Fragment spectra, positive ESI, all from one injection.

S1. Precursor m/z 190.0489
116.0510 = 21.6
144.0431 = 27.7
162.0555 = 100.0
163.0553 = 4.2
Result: [M+H]+ of C10H7NO3, probably Kynurenic acid, O=C(O)c1cc(=O)c2ccccc2[nH]1. Class: Quinolines and derivatives. Eluted at 79 s.
Fragment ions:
144.0431 C9H6NO+ (loss of CH2O2)
162.0555 C9H8NO2+ (loss of CO)
Possible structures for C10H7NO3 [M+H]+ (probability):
Kynurenic acid, O=C(O)c1cc(=O)c2ccccc2[nH]1 (80%)
8-hydroxy-2-quinolinecarboxylic acid, O=C(O)c1ccc2cccc(O)c2n1 (5%)
not listed (15%)

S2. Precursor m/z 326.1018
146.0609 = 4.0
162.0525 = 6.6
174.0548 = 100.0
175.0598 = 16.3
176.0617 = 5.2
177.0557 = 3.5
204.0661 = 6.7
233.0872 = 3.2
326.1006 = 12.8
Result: C18H16NO5+; most likely C18H15NO5 as [M+H]+. No structure assigned. Eluted at 177 s.
Fragment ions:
174.0548 C10H8NO2+
204.0661 C11H10NO3+
326.1006 precursor

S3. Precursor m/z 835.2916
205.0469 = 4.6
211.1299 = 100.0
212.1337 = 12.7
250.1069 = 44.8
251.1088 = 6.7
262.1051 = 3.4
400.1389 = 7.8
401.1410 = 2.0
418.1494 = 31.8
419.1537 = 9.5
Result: Tentative composition C42H47N2O16+. Another ion of the same compound would help confirm this. Eluted at 199 s.

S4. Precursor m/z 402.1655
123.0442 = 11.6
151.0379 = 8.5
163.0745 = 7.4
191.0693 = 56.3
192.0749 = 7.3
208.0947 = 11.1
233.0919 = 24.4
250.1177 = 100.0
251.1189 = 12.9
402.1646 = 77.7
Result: C20H24N3O6+; most likely C20H23N3O6 as [M+H]+. No structure assigned. Eluted at 208 s.
Fragment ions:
123.0442 C7H7O2+
151.0379 C8H7O3+
163.0745 C10H11O2+
191.0693 C11H11O3+
208.0947 C11H14NO3+
233.0919 C12H13N2O3+
250.1177 C12H16N3O3+
402.1646 precursor

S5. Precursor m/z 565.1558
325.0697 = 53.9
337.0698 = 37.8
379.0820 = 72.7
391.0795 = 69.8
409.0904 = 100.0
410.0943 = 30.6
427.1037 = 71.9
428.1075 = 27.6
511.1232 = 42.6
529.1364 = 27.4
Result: The ion is C26H29O14+. Class: Flavonoids. Eluted at 209 s.
Fragment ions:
325.0697 C18H13O6+
337.0698 C19H13O6+
427.1037 C22H19O9+
511.1232 C26H23O11+ (loss of 3 H2O)
529.1364 C26H25O12+ (loss of 2 H2O)

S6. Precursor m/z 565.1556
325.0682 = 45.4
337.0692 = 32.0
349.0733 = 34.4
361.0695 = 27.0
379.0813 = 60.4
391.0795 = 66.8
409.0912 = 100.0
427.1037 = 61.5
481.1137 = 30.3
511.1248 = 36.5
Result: The ion is C26H29O14+. Class: Flavonoids. Eluted at 210 s.
Fragment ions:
325.0682 C18H13O6+
337.0692 C19H13O6+
349.0733 C13H17O11+
427.1037 C22H19O9+
481.1137 C25H21O10+ (loss of CH8O4)
511.1248 C26H23O11+ (loss of 3 H2O)

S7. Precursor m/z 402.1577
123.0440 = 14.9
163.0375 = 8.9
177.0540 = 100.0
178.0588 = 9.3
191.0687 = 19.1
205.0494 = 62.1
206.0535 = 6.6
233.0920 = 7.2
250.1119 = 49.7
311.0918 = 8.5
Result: The ion is C21H24NO7+. Class: Flavonoids. A better scan would help confirm this. Eluted at 213 s.
Fragment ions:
123.0440 C7H7O2+
163.0375 C9H7O3+
177.0540 C10H9O3+
191.0687 C11H11O3+
205.0494 C11H9O4+
311.0918 C18H15O5+ (loss of C3H9NO2)

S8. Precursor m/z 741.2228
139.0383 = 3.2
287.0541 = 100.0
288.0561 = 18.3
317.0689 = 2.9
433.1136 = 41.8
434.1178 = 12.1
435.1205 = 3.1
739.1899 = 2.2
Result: [M+H]+ of C33H40O19; a weak lead is CC1OC(Oc2c(-c3ccc(O)cc3)oc3cc(OC4OC(CO)C(O)C(O)C4OC4OC(C)C(O)C(O)C4O)cc(O)c3c2=O)C(O)C(O)C1O or something close to it. Class: Flavonoids. Eluted at 231 s.
Fragment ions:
287.0541 C15H11O6+
433.1136 C21H21O10+
Possible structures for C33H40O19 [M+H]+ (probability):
CC1OC(Oc2cc(O)c3c(=O)c(OC4OC(C)C(O)C(O)C4OC4OC(CO)C(O)C(O)C4O)c(-c4ccc(O)cc4)oc3c2)C(O)C(O)C1O (13%)
CC1OC(Oc2cc(O)c3c(=O)c(OC4OC(C)C(OC5OC(CO)C(O)C(O)C5O)C(O)C4O)c(-c4ccc(O)cc4)oc3c2)C(O)C(O)C1O (13%)
Kaempferol-3-Glucoside-2''-Rhamnoside-7-Rhamnoside, CC1OC(Oc2cc(O)c3c(=O)c(OC4OC(CO)C(O)C(O)C4OC4OC(C)C(O)C(O)C4O)c(-c4ccc(O)cc4)oc3c2)C(O)C(O)C1O (8%)
CC1OC(Oc2c(-c3ccc(O)cc3)oc3cc(OC4OC(CO)C(O)C(O)C4OC4OC(C)C(O)C(O)C4O)cc(O)c3c2=O)C(O)C(O)C1O (8%)
not listed (58%)

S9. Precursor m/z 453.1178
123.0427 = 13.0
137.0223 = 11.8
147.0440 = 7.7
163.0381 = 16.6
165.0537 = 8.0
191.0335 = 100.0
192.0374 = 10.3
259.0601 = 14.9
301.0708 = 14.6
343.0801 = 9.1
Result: Tentatively Cinchonain-Ib, O=C1CC(c2ccc(O)c(O)c2)c2c(cc(O)c3c2OC(c2ccc(O)c(O)c2)C(O)C3)O1 (C24H20O9, [M+H]+). Class: Flavonoids. Eluted at 237 s.
Fragment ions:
123.0427 C7H7O2+
137.0223 C7H5O3+
147.0440 C9H7O2+
163.0381 C9H7O3+
165.0537 C9H9O3+
191.0335 C10H7O4+
259.0601 C14H11O5+
301.0708 C16H13O6+
343.0801 C18H15O7+
Possible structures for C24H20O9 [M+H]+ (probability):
Cinchonain-Ib, O=C1CC(c2ccc(O)c(O)c2)c2c(cc(O)c3c2OC(c2ccc(O)c(O)c2)C(O)C3)O1 (65%)
cinchonain Id, O=C1CC(c2ccc(O)c(O)c2)c2c(O)cc3c(c2O1)CC(O)C(c1ccc(O)c(O)c1)O3 (5%)
O=C1CC(c2ccc(O)c(O)c2)c2c(cc3c(c2O)CC(O)C(c2ccc(O)c(O)c2)O3)O1 (4%)
not listed (26%)

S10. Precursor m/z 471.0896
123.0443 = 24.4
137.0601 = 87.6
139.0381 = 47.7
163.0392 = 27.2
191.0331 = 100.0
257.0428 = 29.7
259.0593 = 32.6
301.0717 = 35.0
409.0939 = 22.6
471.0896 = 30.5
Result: C21H20NaO11+; most likely C21H20O11 as [M+Na]+. No structure assigned. Eluted at 241 s.
Fragment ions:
123.0443 C7H7O2+
137.0601 C8H9O2+
139.0381 C7H7O3+
163.0392 C9H7O3+
191.0331 C10H7O4+
259.0593 C14H11O5+
301.0717 C16H13O6+
471.0896 precursor

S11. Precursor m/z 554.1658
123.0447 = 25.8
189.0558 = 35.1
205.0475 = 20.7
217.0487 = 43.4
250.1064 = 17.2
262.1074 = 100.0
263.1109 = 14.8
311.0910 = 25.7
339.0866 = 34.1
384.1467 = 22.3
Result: Tentatively Purines I-IV gallate, CCN1C(=O)CCC1c1c(O)cc(O)c2c1OC(c1ccc(O)c(O)c1)C(OC(=O)c1cc(O)c(O)c(O)c1)C2 (C28H27NO11, [M+H]+). Class: Flavonoids. Eluted at 241 s.
Fragment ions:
123.0447 C7H7O2+
205.0475 C11H9O4+
217.0487 C12H9O4+
250.1064 C13H16NO4+
262.1074 C14H16NO4+
311.0910 C18H15O5+
339.0866 C19H15O6+
Possible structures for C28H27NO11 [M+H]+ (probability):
Purines I-IV gallate, CCN1C(=O)CCC1c1c(O)cc(O)c2c1OC(c1ccc(O)c(O)c1)C(OC(=O)c1cc(O)c(O)c(O)c1)C2 (68%)
not listed (32%)

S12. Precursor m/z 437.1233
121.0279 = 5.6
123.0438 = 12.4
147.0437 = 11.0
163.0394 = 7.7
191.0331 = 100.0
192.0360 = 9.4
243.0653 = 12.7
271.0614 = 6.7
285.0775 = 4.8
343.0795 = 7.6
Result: C24H21O8+; most likely C24H20O8 as [M+H]+. No structure assigned. Class: Flavonoids. Eluted at 242 s.
Fragment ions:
121.0279 C7H5O2+
123.0438 C7H7O2+
147.0437 C9H7O2+
163.0394 C9H7O3+
191.0331 C10H7O4+
243.0653 C14H11O4+
271.0614 C15H11O5+
343.0795 C18H15O7+ (loss of C6H6O)
Possible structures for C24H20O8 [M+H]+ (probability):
O=C1CC(c2ccc(O)cc2)c2c(cc(O)c3c2OC(c2ccc(O)c(O)c2)C(O)C3)O1 (30%)
O=C1CC(c2ccc(O)cc2)c2c(O)cc3c(c2O1)CC(O)C(c1ccc(O)c(O)c1)O3 (in silico) (9%)
not listed (61%)

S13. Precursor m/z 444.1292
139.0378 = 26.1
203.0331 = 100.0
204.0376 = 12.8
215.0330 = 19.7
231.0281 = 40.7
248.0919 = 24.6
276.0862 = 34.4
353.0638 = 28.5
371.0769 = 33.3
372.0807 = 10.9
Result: Tentative composition C22H22NO9+. Eluted at 245 s.
Fragment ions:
139.0378 C7H7O3+
203.0331 C11H7O4+
215.0330 C12H7O4+
231.0281 C12H7O5+
248.0919 C13H14NO4+
276.0862 C14H14NO5+
353.0638 C19H13O7+ (loss of C3H9NO2)
371.0769 C19H15O8+ (loss of C3H7NO)

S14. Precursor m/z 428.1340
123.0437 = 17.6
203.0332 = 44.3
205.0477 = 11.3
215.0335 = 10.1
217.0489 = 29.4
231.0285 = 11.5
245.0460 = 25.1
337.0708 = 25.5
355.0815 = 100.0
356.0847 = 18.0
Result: C22H22NO8+; most likely C22H21NO8 as [M+H]+. No structure assigned. Eluted at 248 s.
Fragment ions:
123.0437 C7H7O2+
203.0332 C11H7O4+
205.0477 C11H9O4+
215.0335 C12H7O4+
217.0489 C12H9O4+
231.0285 C12H7O5+
337.0708 C19H13O6+ (loss of C3H9NO2)
355.0815 C19H15O7+ (loss of C3H7NO)

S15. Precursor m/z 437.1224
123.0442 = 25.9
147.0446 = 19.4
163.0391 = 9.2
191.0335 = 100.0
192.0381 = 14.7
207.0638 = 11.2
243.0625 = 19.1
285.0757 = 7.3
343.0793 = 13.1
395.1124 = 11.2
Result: C24H21O8+; most likely C24H20O8 as [M+H]+. No structure assigned. Class: Flavonoids. Eluted at 254 s.
Fragment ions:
123.0442 C7H7O2+
147.0446 C9H7O2+
163.0391 C9H7O3+
191.0335 C10H7O4+
207.0638 C11H11O4+
285.0757 C16H13O5+
343.0793 C18H15O7+ (loss of C6H6O)
395.1124 C22H19O7+ (loss of C2H2O)
Possible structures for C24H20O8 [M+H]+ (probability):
O=C1CC(c2ccc(O)cc2)c2c(cc(O)c3c2OC(c2ccc(O)c(O)c2)C(O)C3)O1 (30%)
O=C1CC(c2ccc(O)cc2)c2c(O)cc3c(c2O1)CC(O)C(c1ccc(O)c(O)c1)O3 (in silico) (9%)
not listed (61%)

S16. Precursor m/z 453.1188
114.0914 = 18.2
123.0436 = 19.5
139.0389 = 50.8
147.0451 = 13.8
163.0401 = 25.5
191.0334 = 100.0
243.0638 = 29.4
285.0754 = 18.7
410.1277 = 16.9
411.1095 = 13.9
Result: C24H21O9+; most likely C24H20O9 as [M+H]+. No structure assigned. A better scan would help confirm this. Eluted at 254 s.
Fragment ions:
123.0436 C7H7O2+
139.0389 C7H7O3+
191.0334 C10H7O4+
243.0638 C14H11O4+
285.0754 C16H13O5+
Possible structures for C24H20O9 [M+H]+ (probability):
Epigallocatechin 3-O-p-coumarate, O=C(C=Cc1ccc(O)cc1)OC1Cc2c(O)cc(O)cc2OC1c1cc(O)c(O)c(O)c1 (31%)
not listed (69%)

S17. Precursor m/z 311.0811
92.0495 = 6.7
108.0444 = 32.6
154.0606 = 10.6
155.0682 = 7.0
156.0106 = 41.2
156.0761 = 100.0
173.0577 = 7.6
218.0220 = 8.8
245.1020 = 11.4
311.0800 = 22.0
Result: [M+H]+ of C12H14N4O4S, probably Sulfadimethoxine, COc1cc(NS(=O)(=O)c2ccc(N)cc2)nc(OC)n1. Class: Benzene and substituted derivatives. Eluted at 259 s.
Fragment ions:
92.0495 C6H6N+ (*c1ccc(N)cc1)
108.0444 C6H6NO+
154.0606 C6H8N3O2+ (*Nc1cc(OC)nc(OC)n1)
156.0106 C6H6NO2S+ (*S(=O)(=O)c1ccc(N)cc1)
156.0761 C6H10N3O2+ (*Nc1cc(OC)nc(OC)n1)
218.0220 C6H8N3O4S+ (*S(=O)(=O)Nc1cc(OC)nc(OC)n1)
245.1020 C12H13N4O2+ (loss of H2O2S)
311.0800 precursor
Possible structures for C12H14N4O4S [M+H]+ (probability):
Sulfadimethoxine, COc1cc(NS(=O)(=O)c2ccc(N)cc2)nc(OC)n1 (79%)
sulphamoprine, COc1cc(OC)nc(NS(=O)(=O)c2ccc(N)cc2)n1 (9%)
Sulfadoxine, COc1ncnc(NS(=O)(=O)c2ccc(N)cc2)c1OC (5%)
not listed (7%)

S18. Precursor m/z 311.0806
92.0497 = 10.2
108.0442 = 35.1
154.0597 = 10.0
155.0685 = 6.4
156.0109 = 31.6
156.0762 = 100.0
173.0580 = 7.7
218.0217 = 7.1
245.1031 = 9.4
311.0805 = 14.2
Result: [M+H]+ of C12H14N4O4S, probably Sulfadimethoxine, COc1cc(NS(=O)(=O)c2ccc(N)cc2)nc(OC)n1. Class: Benzene and substituted derivatives. Eluted at 262 s.
Fragment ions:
92.0497 C6H6N+ (*c1ccc(N)cc1)
108.0442 C6H6NO+
154.0597 C6H8N3O2+ (*Nc1cc(OC)nc(OC)n1)
156.0109 C6H6NO2S+ (*S(=O)(=O)c1ccc(N)cc1)
156.0762 C6H10N3O2+ (*Nc1cc(OC)nc(OC)n1)
218.0217 C6H8N3O4S+ (*S(=O)(=O)Nc1cc(OC)nc(OC)n1)
245.1031 C12H13N4O2+ (loss of H2O2S)
311.0805 precursor
Possible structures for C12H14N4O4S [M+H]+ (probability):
Sulfadimethoxine, COc1cc(NS(=O)(=O)c2ccc(N)cc2)nc(OC)n1 (79%)
sulphamoprine, COc1cc(OC)nc(NS(=O)(=O)c2ccc(N)cc2)n1 (9%)
Sulfadoxine, COc1ncnc(NS(=O)(=O)c2ccc(N)cc2)c1OC (5%)
not listed (7%)

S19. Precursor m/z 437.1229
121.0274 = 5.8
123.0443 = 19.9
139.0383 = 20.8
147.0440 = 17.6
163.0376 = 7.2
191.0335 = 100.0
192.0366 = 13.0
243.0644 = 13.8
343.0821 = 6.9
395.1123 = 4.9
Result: C24H21O8+; most likely C24H20O8 as [M+H]+. No structure assigned. Class: Flavonoids. Eluted at 268 s.
Fragment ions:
121.0274 C7H5O2+
123.0443 C7H7O2+
139.0383 C7H7O3+
147.0440 C9H7O2+
163.0376 C9H7O3+
191.0335 C10H7O4+
243.0644 C14H11O4+
343.0821 C18H15O7+ (loss of C6H6O)
395.1123 C22H19O7+ (loss of C2H2O)
Possible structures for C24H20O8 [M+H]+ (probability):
O=C1CC(c2ccc(O)cc2)c2c(cc(O)c3c2OC(c2ccc(O)c(O)c2)C(O)C3)O1 (30%)
O=C1CC(c2ccc(O)cc2)c2c(O)cc3c(c2O1)CC(O)C(c1ccc(O)c(O)c1)O3 (in silico) (9%)
not listed (61%)

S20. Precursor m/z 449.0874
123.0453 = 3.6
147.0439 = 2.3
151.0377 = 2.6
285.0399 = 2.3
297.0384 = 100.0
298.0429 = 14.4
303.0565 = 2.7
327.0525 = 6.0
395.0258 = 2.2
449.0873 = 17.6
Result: [M+H]+ of C24H16O9, probably Mururin A, O=c1cc2oc3cc4c(c5oc(O)cc(c2cc1O)c35)CC(O)C(c1ccc(O)c(O)c1)O4. Class: Flavonoids. Eluted at 272 s.
Fragment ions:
297.0384 C16H9O6+
449.0873 precursor
Possible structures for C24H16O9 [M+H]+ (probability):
Mururin A, O=c1cc2oc3cc4c(c5oc(O)cc(c2cc1O)c35)CC(O)C(c1ccc(O)c(O)c1)O4 (78%)
not listed (22%)

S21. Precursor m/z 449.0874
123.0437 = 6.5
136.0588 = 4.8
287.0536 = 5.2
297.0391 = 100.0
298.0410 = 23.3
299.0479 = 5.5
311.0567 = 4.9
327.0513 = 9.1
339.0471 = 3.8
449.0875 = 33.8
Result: [M+H]+ of C24H16O9, probably Mururin A, O=c1cc2oc3cc4c(c5oc(O)cc(c2cc1O)c35)CC(O)C(c1ccc(O)c(O)c1)O4. Class: Flavonoids. Eluted at 278 s.
Fragment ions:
123.0437 C7H7O2+
287.0536 C15H11O6+
297.0391 C16H9O6+
327.0513 C17H11O7+
449.0875 precursor
Possible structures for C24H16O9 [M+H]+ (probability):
Mururin A, O=c1cc2oc3cc4c(c5oc(O)cc(c2cc1O)c35)CC(O)C(c1ccc(O)c(O)c1)O4 (78%)
not listed (22%)

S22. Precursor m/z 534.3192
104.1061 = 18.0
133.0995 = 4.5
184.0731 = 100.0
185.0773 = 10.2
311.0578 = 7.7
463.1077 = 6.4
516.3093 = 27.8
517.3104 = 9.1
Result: Likely the lipid PC 18:2 (C26H48NO8P, [M+H]+). Eluted at 330 s.
Fragment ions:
104.1061 C5H14NO+
184.0731 C5H15NO4P+
516.3093 C26H47NO7P+ (loss of H2O)

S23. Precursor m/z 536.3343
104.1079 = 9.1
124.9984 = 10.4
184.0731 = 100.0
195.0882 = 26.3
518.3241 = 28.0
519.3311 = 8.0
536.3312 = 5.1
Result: Tentatively the lipid LPC 18:2;O (C26H50NO8P, [M+H]+). Eluted at 342 s.
Fragment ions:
124.9984 C2H6O4P+
184.0731 C5H15NO4P+
195.0882 C10H13NO3+•
518.3241 C26H49NO7P+ (loss of H2O)
536.3312 precursor

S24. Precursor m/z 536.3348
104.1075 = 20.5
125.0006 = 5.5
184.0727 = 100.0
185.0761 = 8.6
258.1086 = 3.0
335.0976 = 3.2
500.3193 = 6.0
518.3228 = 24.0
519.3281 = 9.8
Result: C26H51NO8P+; most likely C26H50NO8P as [M+H]+. No structure assigned. Class: Glycerophospholipids. Eluted at 346 s.
Fragment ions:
104.1075 C5H14NO+
125.0006 C2H6O4P+
184.0727 C5H15NO4P+
518.3228 C26H49NO7P+ (loss of H2O)

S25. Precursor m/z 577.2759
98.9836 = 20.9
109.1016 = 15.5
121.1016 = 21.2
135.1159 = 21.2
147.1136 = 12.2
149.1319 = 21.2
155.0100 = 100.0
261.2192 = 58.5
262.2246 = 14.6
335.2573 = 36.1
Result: Tentative composition C27H46O11P+. Eluted at 374 s.
Fragment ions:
98.9836 H4O4P+
109.1016 C8H13+
121.1016 C9H13+
135.1159 C10H15+
149.1319 C11H17+
155.0100 C3H8O5P+
261.2192 C18H29O+
335.2573 C21H35O3+

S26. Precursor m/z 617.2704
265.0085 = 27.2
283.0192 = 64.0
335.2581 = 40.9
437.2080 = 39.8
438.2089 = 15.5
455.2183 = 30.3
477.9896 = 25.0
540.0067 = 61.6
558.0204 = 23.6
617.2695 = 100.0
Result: C27H47NaO12P+; most likely C27H47O12P as [M+Na]+. No structure assigned. Class: Glycerophospholipids. Eluted at 375 s.
Fragment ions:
335.2581 C21H35O3+
437.2080 C21H35NaO6P+
617.2695 precursor

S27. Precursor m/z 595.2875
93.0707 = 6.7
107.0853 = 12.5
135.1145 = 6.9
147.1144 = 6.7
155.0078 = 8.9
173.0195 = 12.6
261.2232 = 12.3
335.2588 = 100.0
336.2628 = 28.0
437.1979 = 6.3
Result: Likely the lipid LPI 18:3 (C27H47O12P, [M+H]+). Eluted at 376 s.
Fragment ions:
93.0707 C7H9+
107.0853 C8H11+
173.0195 C3H10O6P+
335.2588 C21H35O3+

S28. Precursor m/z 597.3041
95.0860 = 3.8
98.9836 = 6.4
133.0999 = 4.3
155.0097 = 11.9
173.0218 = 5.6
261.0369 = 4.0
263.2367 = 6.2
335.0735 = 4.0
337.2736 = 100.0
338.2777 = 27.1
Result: Tentatively the lipid LPI 18:2 (C27H49O12P, [M+H]+). Eluted at 392 s.
Fragment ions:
98.9836 H4O4P+
133.0999 C10H13+
155.0097 C3H8O5P+
263.2367 C18H31O+
335.0735 C9H20O11P+
337.2736 C21H37O3+

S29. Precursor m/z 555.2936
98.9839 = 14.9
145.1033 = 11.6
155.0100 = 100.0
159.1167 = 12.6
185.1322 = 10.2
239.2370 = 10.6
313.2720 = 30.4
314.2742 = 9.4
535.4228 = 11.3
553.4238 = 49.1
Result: Likely the lipid LPI 16:0 (C25H49O12P, [M+H-H2O]+). Eluted at 403 s.
Fragment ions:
98.9839 H4O4P+
155.0100 C3H8O5P+
159.1167 C12H15+
185.1322 C14H17+
239.2370 C16H31O+
313.2720 C19H37O3+

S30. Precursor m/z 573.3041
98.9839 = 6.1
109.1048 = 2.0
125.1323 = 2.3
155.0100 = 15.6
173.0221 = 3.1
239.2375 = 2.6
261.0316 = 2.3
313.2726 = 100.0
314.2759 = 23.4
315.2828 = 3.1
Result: Likely the lipid LPI 16:0 (C25H49O12P, [M+H]+). Eluted at 404 s.
Fragment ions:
98.9839 H4O4P+
155.0100 C3H8O5P+
313.2726 C19H37O3+

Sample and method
Source given for the study: food metagenome
Mass spectrometer: maXis
Preparation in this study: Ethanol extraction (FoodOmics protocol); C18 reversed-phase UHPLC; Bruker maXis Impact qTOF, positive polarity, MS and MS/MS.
Sample metadata: method: C18 reversed-phase UHPLC, maXis Impact, positive mode; material: Pu'er tea; extract: ethanol
Project: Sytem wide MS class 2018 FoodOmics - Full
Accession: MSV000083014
